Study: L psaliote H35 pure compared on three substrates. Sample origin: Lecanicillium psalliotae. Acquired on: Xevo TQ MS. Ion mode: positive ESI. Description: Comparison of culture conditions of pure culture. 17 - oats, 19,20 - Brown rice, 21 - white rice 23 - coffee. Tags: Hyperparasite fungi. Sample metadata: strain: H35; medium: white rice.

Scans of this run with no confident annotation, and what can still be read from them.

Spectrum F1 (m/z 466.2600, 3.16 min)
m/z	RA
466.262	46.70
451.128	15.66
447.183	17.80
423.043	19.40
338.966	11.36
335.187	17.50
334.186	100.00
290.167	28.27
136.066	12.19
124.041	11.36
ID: Tentative composition C28H36NO5+. Some main peaks are unassigned, so the spectrum may be mixed.

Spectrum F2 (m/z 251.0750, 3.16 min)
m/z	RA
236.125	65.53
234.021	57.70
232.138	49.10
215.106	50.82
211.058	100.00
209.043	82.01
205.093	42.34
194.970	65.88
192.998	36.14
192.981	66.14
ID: Unassigned.

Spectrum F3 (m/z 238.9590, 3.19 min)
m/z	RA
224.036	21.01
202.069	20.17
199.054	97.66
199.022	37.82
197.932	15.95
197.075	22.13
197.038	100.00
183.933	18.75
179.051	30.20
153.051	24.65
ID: Unassigned.

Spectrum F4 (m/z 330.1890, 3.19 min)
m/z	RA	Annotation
316.073	7.53
198.184	6.13
142.124	5.66	C8H16NO+
136.064	6.60
123.118	32.15	C9H15+
117.110	7.58
116.108	100.00	C6H14NO+
102.092	7.72	C5H12NO+
84.081	12.65	C5H10N+
81.071	5.35
ID: Tentative composition C16H28NO6+. (p = 0.56)

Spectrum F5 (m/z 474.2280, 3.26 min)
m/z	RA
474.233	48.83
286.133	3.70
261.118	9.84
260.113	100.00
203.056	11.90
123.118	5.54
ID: Tentative formulas, best first: C21H36N3O7S+, score 0.10.

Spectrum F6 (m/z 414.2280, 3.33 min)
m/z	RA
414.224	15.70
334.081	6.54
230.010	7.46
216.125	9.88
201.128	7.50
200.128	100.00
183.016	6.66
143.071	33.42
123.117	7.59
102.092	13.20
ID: Fragments with one fitting formula: 123.117 C9H15+.

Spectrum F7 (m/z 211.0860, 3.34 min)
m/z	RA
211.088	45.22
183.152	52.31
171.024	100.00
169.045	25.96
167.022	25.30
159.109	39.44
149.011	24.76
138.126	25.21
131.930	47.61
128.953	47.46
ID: No annotation.

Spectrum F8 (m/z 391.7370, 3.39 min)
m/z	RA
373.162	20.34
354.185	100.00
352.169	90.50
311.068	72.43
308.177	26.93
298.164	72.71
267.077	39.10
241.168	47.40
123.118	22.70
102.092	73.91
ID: Fragments with one fitting formula: 102.092 C5H12NO+.

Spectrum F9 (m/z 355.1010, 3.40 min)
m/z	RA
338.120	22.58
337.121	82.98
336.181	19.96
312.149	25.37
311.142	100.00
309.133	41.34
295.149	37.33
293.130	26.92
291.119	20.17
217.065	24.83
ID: Reads as metal adduct ion. (p = 0.51)

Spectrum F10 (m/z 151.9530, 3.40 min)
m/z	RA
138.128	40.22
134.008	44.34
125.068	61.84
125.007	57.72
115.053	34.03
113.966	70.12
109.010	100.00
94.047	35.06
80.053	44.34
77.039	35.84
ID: Unknown.

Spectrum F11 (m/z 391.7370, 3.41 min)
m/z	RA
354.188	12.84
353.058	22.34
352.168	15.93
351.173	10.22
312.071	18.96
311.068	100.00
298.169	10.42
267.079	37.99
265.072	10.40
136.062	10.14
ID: Fragments with one fitting formula: 136.062 C5H6N5+.

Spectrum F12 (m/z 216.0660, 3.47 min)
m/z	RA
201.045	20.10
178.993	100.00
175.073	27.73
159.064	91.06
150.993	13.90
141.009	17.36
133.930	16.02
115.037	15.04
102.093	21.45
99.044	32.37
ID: Tentative composition C12H10NO3+. A better scan would help confirm this. Some main peaks are unassigned, so the spectrum may be mixed.

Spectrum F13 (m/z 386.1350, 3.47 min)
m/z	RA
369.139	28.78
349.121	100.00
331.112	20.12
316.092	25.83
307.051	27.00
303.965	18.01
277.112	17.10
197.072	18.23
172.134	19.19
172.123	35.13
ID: Fragments with one fitting formula: 172.134 C9H18NO2+.

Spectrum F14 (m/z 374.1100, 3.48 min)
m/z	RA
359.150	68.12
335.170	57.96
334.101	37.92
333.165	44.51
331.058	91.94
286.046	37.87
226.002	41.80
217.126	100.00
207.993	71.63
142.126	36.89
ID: Unassigned.

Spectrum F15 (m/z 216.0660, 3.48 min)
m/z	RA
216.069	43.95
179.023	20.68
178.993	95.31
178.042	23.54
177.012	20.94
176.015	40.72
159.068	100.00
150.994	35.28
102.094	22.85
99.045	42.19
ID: Tentative composition C12H10NO3+.

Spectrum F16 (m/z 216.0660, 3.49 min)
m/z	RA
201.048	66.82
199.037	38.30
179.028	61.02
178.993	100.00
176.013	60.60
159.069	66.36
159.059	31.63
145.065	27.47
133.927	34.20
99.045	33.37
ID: Tentative composition C12H10NO3+. A better scan would help confirm this. Some main peaks are unassigned, so the spectrum may be mixed.

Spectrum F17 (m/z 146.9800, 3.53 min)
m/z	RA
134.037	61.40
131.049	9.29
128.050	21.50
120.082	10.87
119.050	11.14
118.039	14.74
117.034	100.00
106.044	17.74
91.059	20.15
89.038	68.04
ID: Unknown.

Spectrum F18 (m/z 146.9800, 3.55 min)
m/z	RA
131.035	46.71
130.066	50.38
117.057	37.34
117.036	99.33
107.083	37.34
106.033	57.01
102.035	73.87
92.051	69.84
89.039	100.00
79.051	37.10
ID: Unassigned.

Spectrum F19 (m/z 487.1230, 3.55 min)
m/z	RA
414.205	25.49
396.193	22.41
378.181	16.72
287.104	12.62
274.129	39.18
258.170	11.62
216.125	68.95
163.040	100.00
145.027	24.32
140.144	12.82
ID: Fragments with one fitting formula: 140.144 C9H18N+.

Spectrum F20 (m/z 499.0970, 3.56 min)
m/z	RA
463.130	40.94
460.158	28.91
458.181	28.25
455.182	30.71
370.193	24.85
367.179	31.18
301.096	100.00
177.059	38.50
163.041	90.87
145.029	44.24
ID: Unknown.

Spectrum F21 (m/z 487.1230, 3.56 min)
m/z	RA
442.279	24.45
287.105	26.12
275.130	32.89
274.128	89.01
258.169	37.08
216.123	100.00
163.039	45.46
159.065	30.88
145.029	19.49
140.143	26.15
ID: Fragments with one fitting formula: 140.143 C9H18N+.

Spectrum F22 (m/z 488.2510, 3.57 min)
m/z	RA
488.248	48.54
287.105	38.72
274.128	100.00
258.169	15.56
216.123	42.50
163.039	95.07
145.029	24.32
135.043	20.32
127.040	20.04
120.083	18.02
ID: Fragments with one fitting formula: 127.040 C6H7O3+.

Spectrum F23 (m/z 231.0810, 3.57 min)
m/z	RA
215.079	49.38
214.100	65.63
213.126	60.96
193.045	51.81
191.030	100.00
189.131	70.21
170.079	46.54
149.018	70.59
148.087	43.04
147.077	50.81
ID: Fragments with one fitting formula: 147.077 C5H11N2O3+.

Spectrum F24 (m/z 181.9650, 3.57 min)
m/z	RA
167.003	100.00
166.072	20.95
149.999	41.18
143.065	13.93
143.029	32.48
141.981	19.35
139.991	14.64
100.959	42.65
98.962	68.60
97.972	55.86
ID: Unknown.

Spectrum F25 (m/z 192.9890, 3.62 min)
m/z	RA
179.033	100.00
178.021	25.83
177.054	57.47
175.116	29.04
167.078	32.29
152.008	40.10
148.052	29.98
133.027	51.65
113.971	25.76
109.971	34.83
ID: Unknown.

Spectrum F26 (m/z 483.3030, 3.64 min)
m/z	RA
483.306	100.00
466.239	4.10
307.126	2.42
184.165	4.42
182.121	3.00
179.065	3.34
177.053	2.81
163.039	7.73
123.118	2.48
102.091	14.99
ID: Fragments with one fitting formula: 102.091 C5H12NO+.

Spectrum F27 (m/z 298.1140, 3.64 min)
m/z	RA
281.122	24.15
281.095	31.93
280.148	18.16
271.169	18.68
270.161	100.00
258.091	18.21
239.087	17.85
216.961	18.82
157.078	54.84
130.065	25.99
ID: No annotation.

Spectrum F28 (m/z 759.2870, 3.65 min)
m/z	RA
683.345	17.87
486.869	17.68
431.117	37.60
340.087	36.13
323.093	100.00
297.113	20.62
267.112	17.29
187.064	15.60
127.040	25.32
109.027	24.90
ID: Tentative formulas, best first: C38H48N4NaO7S2+, score 0.10. Fragments with one fitting formula: 127.040 C6H7O3+.

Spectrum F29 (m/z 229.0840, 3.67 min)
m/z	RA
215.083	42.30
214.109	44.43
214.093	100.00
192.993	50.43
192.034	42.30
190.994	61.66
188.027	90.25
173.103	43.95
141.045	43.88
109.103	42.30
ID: Not annotated.

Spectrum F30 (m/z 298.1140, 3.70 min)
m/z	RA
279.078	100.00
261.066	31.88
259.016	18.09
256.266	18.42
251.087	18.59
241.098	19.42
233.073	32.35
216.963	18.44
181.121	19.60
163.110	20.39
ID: Unassigned.

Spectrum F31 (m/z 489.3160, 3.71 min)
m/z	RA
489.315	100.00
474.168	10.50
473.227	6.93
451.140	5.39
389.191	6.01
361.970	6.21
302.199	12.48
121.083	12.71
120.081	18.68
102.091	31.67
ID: Fragments with one fitting formula: 120.081 C8H10N+. Often a marker: 120.081 (phenylalanine immonium); isomers are possible.

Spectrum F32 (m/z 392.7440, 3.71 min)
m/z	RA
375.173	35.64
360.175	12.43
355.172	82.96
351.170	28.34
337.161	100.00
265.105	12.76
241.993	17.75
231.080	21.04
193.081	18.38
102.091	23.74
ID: Fragments with one fitting formula: 102.091 C5H12NO+.

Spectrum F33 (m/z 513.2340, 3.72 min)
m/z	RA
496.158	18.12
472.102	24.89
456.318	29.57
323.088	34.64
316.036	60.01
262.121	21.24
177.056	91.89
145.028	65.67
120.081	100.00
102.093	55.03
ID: Fragments with one fitting formula: 120.081 C8H10N+. Often a marker: 120.081 (phenylalanine immonium); isomers are possible.

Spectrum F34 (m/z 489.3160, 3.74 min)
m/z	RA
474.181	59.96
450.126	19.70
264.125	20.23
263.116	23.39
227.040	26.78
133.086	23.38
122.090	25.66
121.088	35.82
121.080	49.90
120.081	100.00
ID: Fragments with one fitting formula: 120.081 C8H10N+. Often a marker: 120.081 (phenylalanine immonium); isomers are possible.
